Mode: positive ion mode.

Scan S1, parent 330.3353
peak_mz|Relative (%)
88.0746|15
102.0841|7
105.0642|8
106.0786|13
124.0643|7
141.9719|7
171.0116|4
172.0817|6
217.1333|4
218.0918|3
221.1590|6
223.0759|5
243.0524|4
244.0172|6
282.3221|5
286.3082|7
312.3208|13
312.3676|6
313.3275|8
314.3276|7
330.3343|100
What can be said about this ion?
Best ion formula, uncertain: C20H44NO2+. This scan alone may not settle the call. Retention 6.9 min.

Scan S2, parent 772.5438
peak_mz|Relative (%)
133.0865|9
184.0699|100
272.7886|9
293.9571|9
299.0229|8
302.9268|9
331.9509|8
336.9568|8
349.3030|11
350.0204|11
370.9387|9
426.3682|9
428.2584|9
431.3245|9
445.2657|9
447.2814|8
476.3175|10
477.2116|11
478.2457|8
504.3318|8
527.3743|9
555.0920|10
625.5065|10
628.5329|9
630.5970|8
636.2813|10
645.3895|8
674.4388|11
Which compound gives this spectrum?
Best ion formula, uncertain: C42H79NO9P+. This scan alone may not settle the call. Retention 7.2 min.

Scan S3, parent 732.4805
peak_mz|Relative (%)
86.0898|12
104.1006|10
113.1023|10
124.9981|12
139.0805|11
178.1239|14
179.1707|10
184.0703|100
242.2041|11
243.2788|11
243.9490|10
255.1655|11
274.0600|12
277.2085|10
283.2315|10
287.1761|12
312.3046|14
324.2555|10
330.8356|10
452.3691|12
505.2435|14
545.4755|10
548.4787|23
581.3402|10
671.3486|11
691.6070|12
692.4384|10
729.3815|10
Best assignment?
Best ion formula, uncertain: C38H71NO10P+. Retention 8.1 min.

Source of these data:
Species named by the depositors: Homo sapiens
Instrument: maXis
Preparation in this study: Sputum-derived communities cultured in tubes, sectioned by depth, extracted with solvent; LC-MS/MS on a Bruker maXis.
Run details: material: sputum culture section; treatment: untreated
Data set: 3D WinCF Tubes
Keywords: cystic fibrosis
Repository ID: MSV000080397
